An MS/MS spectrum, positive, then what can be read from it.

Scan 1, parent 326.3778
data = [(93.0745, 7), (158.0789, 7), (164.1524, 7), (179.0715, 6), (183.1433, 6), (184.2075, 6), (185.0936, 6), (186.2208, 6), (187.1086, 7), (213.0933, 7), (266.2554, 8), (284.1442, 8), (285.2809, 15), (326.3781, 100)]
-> Best ion formula, uncertain: C22H48N+. Elutes at 6.7 min.

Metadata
Sample origin: Homo sapiens
Mass spectrometer: maXis
Preparation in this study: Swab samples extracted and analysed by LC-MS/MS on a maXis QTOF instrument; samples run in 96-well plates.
Material: skin of right hand
Dataset: Amazon skin and environmental samples
